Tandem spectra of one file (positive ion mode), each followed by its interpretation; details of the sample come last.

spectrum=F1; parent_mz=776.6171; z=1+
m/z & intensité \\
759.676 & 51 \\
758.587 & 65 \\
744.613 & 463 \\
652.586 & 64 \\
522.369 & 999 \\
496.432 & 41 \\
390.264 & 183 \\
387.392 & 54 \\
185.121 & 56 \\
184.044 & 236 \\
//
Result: Ion C43H87NO8P+, likely [M+H]+ of C43H86NO8P; structure open. A better scan would help confirm this. Estimated probability 0.91. Retention 1252 s.
Assigned peaks: 390.264 C23H36NO4+

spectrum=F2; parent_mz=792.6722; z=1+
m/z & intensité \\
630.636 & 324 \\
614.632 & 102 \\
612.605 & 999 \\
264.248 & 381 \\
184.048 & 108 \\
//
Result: A weak lead: HexCer 42:2;O2, C48H91NO8, [M+H-H2O]+. A better scan would help confirm this. Estimated probability 0.56. Retention 1175 s.

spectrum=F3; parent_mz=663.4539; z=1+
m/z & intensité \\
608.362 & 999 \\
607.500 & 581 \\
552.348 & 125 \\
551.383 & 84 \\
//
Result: Composition C42H64O4P+; not identified further. A better scan would help confirm this. Some main peaks are unassigned, so the spectrum may be mixed. Retention 1256 s.

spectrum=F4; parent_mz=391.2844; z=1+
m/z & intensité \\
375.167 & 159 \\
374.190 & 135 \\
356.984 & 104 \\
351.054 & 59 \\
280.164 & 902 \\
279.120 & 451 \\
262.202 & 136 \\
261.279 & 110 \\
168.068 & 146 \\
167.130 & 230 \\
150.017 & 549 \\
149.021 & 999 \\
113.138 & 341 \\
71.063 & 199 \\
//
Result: Tentative composition C24H39O4+. Some main peaks are unassigned, so the spectrum may be mixed. Retention 1189 s.

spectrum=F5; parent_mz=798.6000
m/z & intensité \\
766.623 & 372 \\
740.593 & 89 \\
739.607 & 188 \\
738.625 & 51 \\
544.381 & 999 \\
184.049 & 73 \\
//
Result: Tentative composition C45H85NO8P+. A better scan would help confirm this. Retention 1152 s.

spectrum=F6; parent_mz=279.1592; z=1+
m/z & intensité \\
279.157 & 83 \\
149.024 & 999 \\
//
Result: Ion C16H23O4+, likely [M+H]+ of C16H22O4; structure open. A better scan would help confirm this. Estimated probability 0.82. Retention 1074 s.
Chance of each structure for C16H22O4 [M+H]+: Dibutyl phthalate, CCCCOC(=O)c1ccccc1C(=O)OCCCC: 31%; Octyl hydrogen phthalate, CCCCCCCCOC(=O)c1ccccc1C(=O)O: 6%; Diisobutyl phthalate, CC(C)COC(=O)c1ccccc1C(=O)OCC(C)C: 5%; none of these: 58%
Assigned peaks: 149.024 C8H5O3+; 279.157 C16H23O4+ (precursor)

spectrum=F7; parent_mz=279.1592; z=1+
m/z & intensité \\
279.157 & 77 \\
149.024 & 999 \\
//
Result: Ion C16H23O4+, likely [M+H]+ of C16H22O4; structure open. Likely class: Benzene and substituted derivatives. Estimated probability 0.80. Retention 1190 s.
Chance of each structure for C16H22O4 [M+H]+: Dibutyl phthalate, CCCCOC(=O)c1ccccc1C(=O)OCCCC: 30%; Octyl hydrogen phthalate, CCCCCCCCOC(=O)c1ccccc1C(=O)O: 7%; Diisobutyl phthalate, CC(C)COC(=O)c1ccccc1C(=O)OCC(C)C: 7%; none of these: 56%
Assigned peaks: 149.024 C8H5O3+; 279.157 C16H23O4+ (precursor)

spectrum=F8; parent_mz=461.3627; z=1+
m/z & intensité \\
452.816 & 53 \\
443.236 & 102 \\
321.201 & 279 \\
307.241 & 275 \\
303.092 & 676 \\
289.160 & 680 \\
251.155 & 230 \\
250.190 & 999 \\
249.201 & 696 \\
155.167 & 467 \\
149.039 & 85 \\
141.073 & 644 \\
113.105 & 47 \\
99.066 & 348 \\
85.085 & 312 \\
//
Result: Tentative composition C29H49O4+. A better scan would help confirm this. Some main peaks are unassigned, so the spectrum may be mixed. Retention 1164 s.

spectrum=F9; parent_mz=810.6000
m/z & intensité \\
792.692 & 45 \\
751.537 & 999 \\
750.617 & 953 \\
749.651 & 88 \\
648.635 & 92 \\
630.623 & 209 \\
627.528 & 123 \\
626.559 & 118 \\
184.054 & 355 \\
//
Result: Tentative composition C46H85NO8P+. A better scan would help confirm this. Retention 1246 s.

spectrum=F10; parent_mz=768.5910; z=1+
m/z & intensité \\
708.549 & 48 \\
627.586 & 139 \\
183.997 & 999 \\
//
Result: Tentative composition C44H83NO7P+. Some main peaks are unassigned, so the spectrum may be mixed. Retention 1195 s.

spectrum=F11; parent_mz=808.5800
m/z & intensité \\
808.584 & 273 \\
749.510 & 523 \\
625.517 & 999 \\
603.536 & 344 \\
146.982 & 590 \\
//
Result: Tentative composition C44H84NNaO8P+. Likely class: Glycerophospholipids. Estimated probability 0.64. Retention 1242 s.
Assigned peaks: 146.982 C2H5NaO4P+; 749.510 C41H75NaO8P+ (loss of C3H9N); 808.584 C44H84NNaO8P+ (precursor)

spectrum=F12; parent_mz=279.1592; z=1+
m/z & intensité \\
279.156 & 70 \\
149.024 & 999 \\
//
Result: Ion C16H23O4+, likely [M+H]+ of C16H22O4; structure open. Estimated probability 0.78. Retention 1095 s.
Chance of each structure for C16H22O4 [M+H]+: Dibutyl phthalate, CCCCOC(=O)c1ccccc1C(=O)OCCCC: 30%; Octyl hydrogen phthalate, CCCCCCCCOC(=O)c1ccccc1C(=O)O: 7%; Diisobutyl phthalate, CC(C)COC(=O)c1ccccc1C(=O)OCC(C)C: 6%; none of these: 57%
Assigned peaks: 149.024 C8H5O3+

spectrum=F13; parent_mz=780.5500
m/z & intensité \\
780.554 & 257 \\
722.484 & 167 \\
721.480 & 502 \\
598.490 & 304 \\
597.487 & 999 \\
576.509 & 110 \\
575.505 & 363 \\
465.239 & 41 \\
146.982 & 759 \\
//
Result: A weak lead: PC 34:2, C42H80NO8P, [M+Na]+. Estimated probability 0.60. Retention 1124 s.
Assigned peaks: 146.982 C2H5NaO4P+; 465.239 C23H39NaO6P+; 575.505 C37H67O4+; 721.480 C39H71NaO8P+ (loss of C3H9N); 780.554 C42H80NNaO8P+ (precursor)

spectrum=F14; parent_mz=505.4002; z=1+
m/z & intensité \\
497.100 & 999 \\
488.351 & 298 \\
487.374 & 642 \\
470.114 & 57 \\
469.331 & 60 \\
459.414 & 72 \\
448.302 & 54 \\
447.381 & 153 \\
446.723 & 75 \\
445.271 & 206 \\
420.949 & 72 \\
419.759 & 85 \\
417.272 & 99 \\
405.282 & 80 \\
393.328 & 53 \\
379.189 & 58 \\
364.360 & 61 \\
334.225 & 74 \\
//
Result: Tentative composition C30H53N2O4+. A better scan would help confirm this. Some main peaks are unassigned, so the spectrum may be mixed. Retention 1179 s.

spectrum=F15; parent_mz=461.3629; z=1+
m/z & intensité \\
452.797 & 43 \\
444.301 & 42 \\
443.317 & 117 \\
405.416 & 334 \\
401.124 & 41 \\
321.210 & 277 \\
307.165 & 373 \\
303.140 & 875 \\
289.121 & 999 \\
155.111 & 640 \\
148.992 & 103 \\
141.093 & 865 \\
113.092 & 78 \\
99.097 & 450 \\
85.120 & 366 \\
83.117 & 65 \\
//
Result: Composition C29H49O4+; not identified further. A better scan would help confirm this. Some main peaks are unassigned, so the spectrum may be mixed. Retention 1092 s.

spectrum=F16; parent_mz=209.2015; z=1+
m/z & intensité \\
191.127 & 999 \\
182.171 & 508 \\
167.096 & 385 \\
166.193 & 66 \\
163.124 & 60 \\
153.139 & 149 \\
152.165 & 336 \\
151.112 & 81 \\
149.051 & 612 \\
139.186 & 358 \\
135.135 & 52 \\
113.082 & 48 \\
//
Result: Composition C13H25N2+; not identified further. A better scan would help confirm this. Some main peaks are unassigned, so the spectrum may be mixed. Retention 1151 s.

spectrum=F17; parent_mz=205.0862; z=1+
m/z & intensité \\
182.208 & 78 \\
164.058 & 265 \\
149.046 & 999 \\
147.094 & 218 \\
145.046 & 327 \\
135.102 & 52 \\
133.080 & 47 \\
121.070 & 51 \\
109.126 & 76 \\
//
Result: Tentative composition C12H13O3+. A better scan would help confirm this. Some main peaks are unassigned, so the spectrum may be mixed. Retention 1150 s.

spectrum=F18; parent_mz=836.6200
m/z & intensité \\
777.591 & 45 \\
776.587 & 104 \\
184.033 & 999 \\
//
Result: Tentative composition C48H87NO8P+. Retention 1235 s.

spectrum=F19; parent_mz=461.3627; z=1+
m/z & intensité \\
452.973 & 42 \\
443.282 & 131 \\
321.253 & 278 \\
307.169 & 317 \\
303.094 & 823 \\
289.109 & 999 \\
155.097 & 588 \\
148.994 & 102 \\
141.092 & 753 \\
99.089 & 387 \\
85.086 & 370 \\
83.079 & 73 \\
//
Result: Composition C29H49O4+; not identified further. A better scan would help confirm this. Some main peaks are unassigned, so the spectrum may be mixed. Retention 1186 s.

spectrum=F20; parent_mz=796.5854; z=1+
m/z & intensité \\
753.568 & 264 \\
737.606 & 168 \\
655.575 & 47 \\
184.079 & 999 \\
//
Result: Tentative composition C45H83NO8P+. A better scan would help confirm this. Some main peaks are unassigned, so the spectrum may be mixed. Retention 1174 s.

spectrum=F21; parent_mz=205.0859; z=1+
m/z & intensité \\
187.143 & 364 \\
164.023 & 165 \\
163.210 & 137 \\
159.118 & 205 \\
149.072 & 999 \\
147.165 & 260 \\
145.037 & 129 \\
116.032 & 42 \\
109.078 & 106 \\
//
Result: Composition C12H13O3+; not identified further. A better scan would help confirm this. Some main peaks are unassigned, so the spectrum may be mixed. Retention 1183 s.

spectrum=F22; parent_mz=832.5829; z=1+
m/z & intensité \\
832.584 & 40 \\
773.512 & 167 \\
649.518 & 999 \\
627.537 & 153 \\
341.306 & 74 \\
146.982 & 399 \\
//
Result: A weak lead: PC 38:4, C46H84NO8P, [M+Na]+. Estimated probability 0.50. Retention 1237 s.
Assigned peaks: 146.982 C2H5NaO4P+; 341.306 C21H41O3+; 627.537 C41H71O4+; 773.512 C43H75NaO8P+ (loss of C3H9N); 832.584 C46H84NNaO8P+ (precursor)

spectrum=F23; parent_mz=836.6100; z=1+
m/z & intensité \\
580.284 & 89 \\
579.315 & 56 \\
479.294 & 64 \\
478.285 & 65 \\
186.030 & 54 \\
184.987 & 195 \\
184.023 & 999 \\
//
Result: Tentative composition C48H85NO8P+. What was isolated is the M+2 isotope of that ion. Retention 1203 s.

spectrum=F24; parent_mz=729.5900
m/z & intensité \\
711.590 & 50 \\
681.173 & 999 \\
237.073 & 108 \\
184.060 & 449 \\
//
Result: Tentative composition C41H82N2O6P+. A better scan would help confirm this. Some main peaks are unassigned, so the spectrum may be mixed. Retention 1114 s.

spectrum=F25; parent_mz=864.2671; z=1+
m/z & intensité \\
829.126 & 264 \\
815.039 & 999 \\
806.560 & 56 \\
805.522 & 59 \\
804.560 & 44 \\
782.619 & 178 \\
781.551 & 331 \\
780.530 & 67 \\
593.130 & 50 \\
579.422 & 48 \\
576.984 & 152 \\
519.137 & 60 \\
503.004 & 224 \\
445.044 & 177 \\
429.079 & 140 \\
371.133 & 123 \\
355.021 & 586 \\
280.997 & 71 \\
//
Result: Likely siloxane background ion. A better scan would help confirm this. Estimated probability 0.93. Retention 1128 s.

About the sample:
Instrument: LTQ Velos ETD
Study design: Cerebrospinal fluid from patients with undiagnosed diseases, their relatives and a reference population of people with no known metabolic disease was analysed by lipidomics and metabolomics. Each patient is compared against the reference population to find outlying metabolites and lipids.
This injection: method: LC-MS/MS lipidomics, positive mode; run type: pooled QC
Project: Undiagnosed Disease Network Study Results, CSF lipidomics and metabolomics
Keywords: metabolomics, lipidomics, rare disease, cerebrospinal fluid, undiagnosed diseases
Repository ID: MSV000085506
